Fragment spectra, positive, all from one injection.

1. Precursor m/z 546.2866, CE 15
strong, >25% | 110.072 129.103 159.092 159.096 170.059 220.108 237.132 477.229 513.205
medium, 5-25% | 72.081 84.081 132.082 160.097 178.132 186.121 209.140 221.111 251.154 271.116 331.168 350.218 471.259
Unassigned. The spectrum may be mixed. RT = 4.3 min

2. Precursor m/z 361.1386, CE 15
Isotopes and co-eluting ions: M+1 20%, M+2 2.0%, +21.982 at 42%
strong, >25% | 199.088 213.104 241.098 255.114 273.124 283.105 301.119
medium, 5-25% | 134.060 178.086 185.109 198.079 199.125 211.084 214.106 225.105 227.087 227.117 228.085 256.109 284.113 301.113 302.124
Best ion formula, uncertain: C18H21N2O6+. RT = 4.3 min.
Peak formulas, by exact mass: 301.119: C16H17N2O4+ (loss of C2H4O2); 284.113: C13H18NO6+ (loss of C5H3N); 283.105: C13H17NO6+•; 273.124: C15H17N2O3+ (loss of C3H4O3); 256.109: C16H16O3+•; 255.114: C15H15N2O2+; 241.098: C14H13N2O2+; 227.117: C14H15N2O+; 213.104: C13H13N2O+; 211.084: C10H13NO4+•; 199.088: C12H11N2O+; 198.079: C12H10N2O+•; 178.086: C10H12NO2+; 134.060: C8H8NO+
Candidates for C18H20N2O6 [M+H]+, with the chance of each: 0.14 COC(=O)C1CCC(=O)N1c1ccc(N2C(=O)CCC2C(=O)OC)cc1; 0.86 not listed

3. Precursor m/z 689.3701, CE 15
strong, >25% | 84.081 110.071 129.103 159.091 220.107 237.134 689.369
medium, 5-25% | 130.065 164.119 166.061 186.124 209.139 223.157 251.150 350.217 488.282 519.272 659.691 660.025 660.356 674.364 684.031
Likely multiply charged ion. Another ion of the same compound would help confirm this. The spectrum may be mixed. RT = 4.3 min

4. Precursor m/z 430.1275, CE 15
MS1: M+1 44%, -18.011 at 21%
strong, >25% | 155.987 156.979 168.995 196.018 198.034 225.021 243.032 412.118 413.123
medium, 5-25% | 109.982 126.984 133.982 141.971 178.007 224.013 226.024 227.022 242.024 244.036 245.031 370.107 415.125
Probably not a sample metabolite as such: iron adduct ion, FeC18H30O8+. RT = 4.4 min

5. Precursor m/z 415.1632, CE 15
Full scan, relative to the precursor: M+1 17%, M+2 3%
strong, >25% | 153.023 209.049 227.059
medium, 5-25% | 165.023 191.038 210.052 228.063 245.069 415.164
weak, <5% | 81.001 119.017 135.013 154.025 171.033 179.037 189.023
Likely metal adduct ion. RT = 4.5 min

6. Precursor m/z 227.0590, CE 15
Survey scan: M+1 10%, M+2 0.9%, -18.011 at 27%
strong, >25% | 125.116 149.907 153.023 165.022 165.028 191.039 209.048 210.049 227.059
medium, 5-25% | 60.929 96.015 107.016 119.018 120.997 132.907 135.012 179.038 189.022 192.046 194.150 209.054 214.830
Likely OCC(O)CSc1ncnc2[nH]cnc12 (C8H10N4O2S, [M+H]+). RT = 4.5 min

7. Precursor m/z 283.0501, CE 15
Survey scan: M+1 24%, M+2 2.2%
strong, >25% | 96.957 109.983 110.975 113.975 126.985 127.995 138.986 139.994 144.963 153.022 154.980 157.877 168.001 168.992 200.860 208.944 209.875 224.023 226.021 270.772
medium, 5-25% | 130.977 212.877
No confident match or formula. RT = 4.5 min

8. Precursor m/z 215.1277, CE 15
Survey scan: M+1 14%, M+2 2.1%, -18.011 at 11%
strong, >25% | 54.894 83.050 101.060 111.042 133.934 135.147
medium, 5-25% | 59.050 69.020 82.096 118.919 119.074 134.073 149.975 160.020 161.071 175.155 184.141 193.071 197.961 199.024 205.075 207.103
Best ion formula, uncertain: C11H19O4+. The call may need more than this one scan. Much of the strong signal is not assigned to this ion. RT = 4.6 min

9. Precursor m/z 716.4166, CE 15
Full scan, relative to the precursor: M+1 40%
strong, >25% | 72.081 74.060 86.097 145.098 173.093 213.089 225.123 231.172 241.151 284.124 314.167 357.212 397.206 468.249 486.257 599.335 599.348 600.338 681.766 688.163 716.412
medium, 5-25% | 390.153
No confident match or formula. RT = 4.7 min

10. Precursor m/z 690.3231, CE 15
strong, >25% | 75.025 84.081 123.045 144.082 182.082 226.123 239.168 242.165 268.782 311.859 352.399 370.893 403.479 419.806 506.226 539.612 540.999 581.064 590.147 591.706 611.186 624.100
Likely multiply charged ion. Another ion of the same compound would help confirm this. The spectrum may be mixed. RT = 4.8 min

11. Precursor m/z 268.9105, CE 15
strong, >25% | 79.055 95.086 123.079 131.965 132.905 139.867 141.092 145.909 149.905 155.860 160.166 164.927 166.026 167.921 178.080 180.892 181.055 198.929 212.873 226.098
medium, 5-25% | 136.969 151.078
Not annotated. The spectrum may be mixed. RT = 4.8 min

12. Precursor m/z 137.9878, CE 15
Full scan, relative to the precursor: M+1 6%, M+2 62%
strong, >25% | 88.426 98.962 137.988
Likely inorganic or metal-containing ion. This scan alone may not settle the call. RT = 4.8 min

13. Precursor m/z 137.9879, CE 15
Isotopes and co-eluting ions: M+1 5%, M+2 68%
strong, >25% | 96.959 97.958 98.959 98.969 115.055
Likely inorganic or metal-containing ion. This scan alone may not settle the call. RT = 5.1 min

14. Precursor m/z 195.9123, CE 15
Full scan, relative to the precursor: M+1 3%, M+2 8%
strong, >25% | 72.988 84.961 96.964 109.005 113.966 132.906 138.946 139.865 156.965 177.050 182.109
Likely inorganic or metal-containing ion. This scan alone may not settle the call. RT = 5.2 min

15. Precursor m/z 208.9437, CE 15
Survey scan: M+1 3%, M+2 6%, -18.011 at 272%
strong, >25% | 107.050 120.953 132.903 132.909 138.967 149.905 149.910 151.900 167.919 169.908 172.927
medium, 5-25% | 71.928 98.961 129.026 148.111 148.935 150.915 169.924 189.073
Likely inorganic or metal-containing ion. This scan alone may not settle the call. RT = 5.2 min

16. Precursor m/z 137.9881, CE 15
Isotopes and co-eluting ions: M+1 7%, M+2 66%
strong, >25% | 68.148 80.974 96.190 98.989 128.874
Likely inorganic or metal-containing ion. This scan alone may not settle the call. RT = 5.3 min

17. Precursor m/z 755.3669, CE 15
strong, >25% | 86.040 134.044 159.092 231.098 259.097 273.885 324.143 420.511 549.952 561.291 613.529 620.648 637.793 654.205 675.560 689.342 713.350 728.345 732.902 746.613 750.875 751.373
Likely multiply charged ion. Another ion of the same compound would help confirm this. The spectrum may be mixed. RT = 5.4 min

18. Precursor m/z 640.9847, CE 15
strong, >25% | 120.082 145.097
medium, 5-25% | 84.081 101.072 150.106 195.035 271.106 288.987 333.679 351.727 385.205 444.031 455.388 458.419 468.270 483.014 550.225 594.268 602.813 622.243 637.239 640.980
Likely multiply charged ion. Another ion of the same compound would help confirm this. The spectrum may be mixed. RT = 5.4 min

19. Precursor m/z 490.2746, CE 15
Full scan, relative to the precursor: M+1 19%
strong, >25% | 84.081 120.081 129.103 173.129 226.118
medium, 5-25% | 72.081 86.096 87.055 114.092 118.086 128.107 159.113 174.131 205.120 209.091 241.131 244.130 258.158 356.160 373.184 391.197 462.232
Ranked ion formulas (unconfirmed): C22H40N3O9+, score 0.14. RT = 5.7 min

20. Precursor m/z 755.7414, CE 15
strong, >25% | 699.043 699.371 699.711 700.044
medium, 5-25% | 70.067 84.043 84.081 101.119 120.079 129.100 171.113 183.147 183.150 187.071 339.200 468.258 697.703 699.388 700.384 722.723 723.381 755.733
Unassigned. The spectrum may be mixed. RT = 5.7 min

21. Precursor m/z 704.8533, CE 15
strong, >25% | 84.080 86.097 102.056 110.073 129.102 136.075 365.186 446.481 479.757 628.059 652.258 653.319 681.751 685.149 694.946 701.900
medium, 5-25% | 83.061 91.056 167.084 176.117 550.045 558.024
Not annotated. The spectrum may be mixed. RT = 5.7 min

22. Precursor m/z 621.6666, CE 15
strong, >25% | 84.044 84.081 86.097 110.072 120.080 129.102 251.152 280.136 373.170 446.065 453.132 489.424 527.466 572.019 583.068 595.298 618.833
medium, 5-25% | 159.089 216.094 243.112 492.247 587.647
Unassigned. The spectrum may be mixed. RT = 5.7 min

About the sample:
MS platform: Waters SYNAPT G2-S
